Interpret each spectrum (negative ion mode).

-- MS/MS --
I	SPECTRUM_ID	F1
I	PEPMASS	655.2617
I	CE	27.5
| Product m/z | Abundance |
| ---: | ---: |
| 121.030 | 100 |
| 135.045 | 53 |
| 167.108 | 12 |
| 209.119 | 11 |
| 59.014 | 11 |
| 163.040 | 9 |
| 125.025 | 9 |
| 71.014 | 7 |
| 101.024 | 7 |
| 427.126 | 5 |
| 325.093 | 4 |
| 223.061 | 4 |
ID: Ranked ion formulas (unconfirmed): C31H43O15- 0.72. The first would be C31H44O15 as [M-H]-. Under C31H43O15-: fragment formulas: 427.126 C19H23O11-, 209.119 C12H17O3-, 167.108 C10H15O2-, 163.040 C9H7O3-, 135.045 C8H7O2-, 125.025 C6H5O3-, 121.030 C7H5O2-, 101.024 C4H5O3-, 71.014 C3H3O2-, 59.014 C2H3O2-. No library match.

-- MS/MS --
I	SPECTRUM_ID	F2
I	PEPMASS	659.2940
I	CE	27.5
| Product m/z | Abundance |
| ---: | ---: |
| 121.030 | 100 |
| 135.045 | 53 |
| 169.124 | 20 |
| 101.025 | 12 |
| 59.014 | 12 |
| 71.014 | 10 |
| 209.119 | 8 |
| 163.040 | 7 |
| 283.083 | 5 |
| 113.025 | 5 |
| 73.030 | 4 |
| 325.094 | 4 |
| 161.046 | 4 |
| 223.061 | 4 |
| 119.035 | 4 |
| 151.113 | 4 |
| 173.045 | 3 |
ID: By mass alone: 169.124 C10H17O2-, 101.025 C4H5O3-, 71.014 C3H3O2-, 59.014 C2H3O2-. Ranked ion formulas (unconfirmed): C31H47O15- 0.36. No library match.

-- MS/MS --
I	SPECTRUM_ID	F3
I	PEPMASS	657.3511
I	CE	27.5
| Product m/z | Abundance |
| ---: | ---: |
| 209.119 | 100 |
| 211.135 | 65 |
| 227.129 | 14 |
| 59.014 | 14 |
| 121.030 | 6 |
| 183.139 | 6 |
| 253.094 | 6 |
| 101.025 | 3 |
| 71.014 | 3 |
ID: Likely formula C33H54O13 ([M-H]-, ion C33H53O13-). Estimated probability 0.72.
Fragment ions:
- 253.094 = C9H17O8-
- 227.129 = C12H19O4-
- 211.135 = C12H19O3-
- 209.119 = C12H17O3-
- 183.139 = C11H19O2-
- 121.030 = C7H5O2-
- 59.014 = C2H3O2-

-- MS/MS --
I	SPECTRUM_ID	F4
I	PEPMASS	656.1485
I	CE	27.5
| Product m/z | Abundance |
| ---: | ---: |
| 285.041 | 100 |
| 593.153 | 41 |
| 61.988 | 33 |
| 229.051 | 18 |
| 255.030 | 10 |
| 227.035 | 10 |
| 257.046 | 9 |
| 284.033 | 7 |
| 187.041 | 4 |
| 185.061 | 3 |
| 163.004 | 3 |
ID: Ranked ion formulas (unconfirmed): C27H30NO18- 0.49. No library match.

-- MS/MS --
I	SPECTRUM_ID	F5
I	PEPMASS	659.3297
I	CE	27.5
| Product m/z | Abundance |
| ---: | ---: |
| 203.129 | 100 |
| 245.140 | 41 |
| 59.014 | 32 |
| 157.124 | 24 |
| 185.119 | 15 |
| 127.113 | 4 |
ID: By mass alone: 157.124 C9H17O2-, 59.014 C2H3O2-. Ranked ion formulas (unconfirmed): C32H51O14- 0.47. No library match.

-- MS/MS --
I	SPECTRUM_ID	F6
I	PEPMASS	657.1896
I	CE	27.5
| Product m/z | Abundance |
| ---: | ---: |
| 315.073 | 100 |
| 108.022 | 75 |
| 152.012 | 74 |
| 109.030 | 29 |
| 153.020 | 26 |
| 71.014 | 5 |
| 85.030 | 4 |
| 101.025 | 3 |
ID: By mass alone: 109.030 C6H5O2-, 71.014 C3H3O2-. Ranked ion formulas (unconfirmed): C36H34O10P- 0.31; C25H37O20- 0.26; C26H33N4O16- 0.09. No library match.

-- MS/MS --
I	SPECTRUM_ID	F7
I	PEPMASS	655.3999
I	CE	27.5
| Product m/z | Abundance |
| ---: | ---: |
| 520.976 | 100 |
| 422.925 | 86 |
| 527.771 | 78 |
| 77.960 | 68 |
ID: Tentative composition C42H55O6-. Some main peaks are unassigned, so the spectrum may be mixed.

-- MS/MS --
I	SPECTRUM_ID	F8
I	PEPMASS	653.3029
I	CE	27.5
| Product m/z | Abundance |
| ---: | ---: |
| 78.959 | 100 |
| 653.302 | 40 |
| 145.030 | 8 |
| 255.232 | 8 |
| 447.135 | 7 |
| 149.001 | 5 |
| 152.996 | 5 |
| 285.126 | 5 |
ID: Tentative composition C33H51O9P2-. Estimated probability 0.64.
Fragment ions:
- 653.302 = C33H51O9P2- (precursor)
- 447.135 = C19H29O8P2-
- 285.126 = C14H22O4P-
- 152.996 = C3H6O5P-
- 149.001 = C4H6O4P-
- 145.030 = C9H5O2-
- 78.959 = O3P-

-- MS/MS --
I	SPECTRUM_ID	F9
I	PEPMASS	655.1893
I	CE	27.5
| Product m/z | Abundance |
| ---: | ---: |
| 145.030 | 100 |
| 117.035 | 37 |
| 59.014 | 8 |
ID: Tentatively CC(=O)OCC1OC(CO)(OC2OC(COC(C)=O)C(OC(C)=O)C(OC(C)=O)C2O)C(OC(=O)C=Cc2ccc(O)cc2)C1O or a related isomer (C29H36O17, [M-H]-). Estimated probability 0.51.
Fragment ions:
- 145.030 = C9H5O2-
- 117.035 = C8H5O-
- 59.014 = C2H3O2-

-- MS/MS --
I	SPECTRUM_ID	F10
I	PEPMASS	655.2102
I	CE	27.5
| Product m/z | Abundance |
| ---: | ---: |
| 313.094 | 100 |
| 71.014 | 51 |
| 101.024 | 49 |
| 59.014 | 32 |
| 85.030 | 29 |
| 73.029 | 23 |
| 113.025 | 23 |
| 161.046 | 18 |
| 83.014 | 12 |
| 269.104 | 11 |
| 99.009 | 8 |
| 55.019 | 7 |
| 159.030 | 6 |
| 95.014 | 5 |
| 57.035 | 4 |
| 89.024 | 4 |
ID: Tentative composition C26H39O19-. Estimated probability 0.51.
Fragment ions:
- 313.094 = C14H17O8-
- 269.104 = C13H17O6-
- 161.046 = C6H9O5-
- 159.030 = C6H7O5-
- 113.025 = C5H5O3-
- 101.024 = C4H5O3-
- 99.009 = C4H3O3-
- 95.014 = C5H3O2-
- 85.030 = C4H5O2-
- 83.014 = C4H3O2-
- 73.029 = C3H5O2-
- 71.014 = C3H3O2-
- 59.014 = C2H3O2-
- 57.035 = C3H5O-
- 55.019 = C3H3O-

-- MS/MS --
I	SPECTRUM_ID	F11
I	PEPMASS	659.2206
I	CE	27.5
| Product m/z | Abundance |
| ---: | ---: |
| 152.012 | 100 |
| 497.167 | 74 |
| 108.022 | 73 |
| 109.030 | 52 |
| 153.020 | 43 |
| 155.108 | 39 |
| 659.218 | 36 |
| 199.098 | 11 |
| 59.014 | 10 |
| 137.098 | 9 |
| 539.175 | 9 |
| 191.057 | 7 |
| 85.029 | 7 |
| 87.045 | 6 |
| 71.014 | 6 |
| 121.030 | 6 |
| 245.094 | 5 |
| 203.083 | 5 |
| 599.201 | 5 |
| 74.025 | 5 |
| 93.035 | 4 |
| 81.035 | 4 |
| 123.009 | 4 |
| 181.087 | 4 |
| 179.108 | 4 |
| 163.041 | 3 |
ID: Likely formula C29H40O17 ([M-H]-, ion C29H39O17-). Estimated probability 0.77.
Fragment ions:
- 659.218 = C29H39O17- (precursor)
- 497.167 = C23H29O12- (C6H10O5 lost)
- 199.098 = C10H15O4-
- 155.108 = C9H15O2-
- 153.020 = C7H5O4-
- 152.012 = C7H4O4-•
- 137.098 = C9H13O-
- 121.030 = C7H5O2-
- 109.030 = C6H5O2-
- 108.022 = C6H4O2-•
- 93.035 = C6H5O-
- 87.045 = C4H7O2-
- 85.029 = C4H5O2-
- 71.014 = C3H3O2-
- 59.014 = C2H3O2-

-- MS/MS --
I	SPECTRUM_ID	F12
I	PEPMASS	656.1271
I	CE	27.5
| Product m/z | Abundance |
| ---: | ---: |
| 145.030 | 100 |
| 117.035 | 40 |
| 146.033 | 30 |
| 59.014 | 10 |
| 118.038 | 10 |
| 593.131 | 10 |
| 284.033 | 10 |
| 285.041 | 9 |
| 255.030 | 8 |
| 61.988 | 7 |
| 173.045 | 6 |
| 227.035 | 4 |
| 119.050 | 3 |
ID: By mass alone: 59.014 C2H3O2-. Ranked ion formulas (unconfirmed): C18H30N3O23- 0.10. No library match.

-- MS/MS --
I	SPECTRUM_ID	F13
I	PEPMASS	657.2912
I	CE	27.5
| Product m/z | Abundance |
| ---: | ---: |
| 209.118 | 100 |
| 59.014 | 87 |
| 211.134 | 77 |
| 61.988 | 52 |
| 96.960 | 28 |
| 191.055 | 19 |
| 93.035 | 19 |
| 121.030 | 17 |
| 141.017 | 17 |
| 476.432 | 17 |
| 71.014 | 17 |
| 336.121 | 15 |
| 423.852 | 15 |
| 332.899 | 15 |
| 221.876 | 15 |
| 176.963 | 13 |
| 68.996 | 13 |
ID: By mass alone: 93.035 C6H5O-, 71.014 C3H3O2-, 59.014 C2H3O2-. Commonly read as 93.035 (phenolate), though other structures fit. Formula: undetermined. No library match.

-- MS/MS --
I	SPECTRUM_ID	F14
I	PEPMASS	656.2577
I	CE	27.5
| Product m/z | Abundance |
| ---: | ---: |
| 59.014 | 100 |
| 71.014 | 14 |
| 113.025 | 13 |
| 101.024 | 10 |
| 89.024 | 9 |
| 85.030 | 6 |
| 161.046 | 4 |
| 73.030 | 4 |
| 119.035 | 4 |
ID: By mass alone: 113.025 C5H5O3-, 101.024 C4H5O3-, 89.024 C3H5O3-, 85.030 C4H5O2-, 71.014 C3H3O2-, 59.014 C2H3O2-. Ranked ion formulas (unconfirmed): C30H42NO15- 0.38. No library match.

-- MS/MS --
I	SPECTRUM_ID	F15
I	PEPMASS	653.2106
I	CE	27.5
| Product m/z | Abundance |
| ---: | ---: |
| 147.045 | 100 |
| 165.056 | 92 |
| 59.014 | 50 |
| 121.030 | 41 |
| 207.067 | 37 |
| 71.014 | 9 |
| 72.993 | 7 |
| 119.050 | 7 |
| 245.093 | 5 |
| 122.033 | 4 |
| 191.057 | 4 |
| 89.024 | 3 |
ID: By mass alone: 72.993 C2HO3-, 71.014 C3H3O2-, 59.014 C2H3O2-. Formula: undetermined. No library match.

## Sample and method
Study organism: Prunus persica
Acquired on: Q Exactive
Data set: Reference metabolome of Prunus persica, several tissues, redundant spectra removed
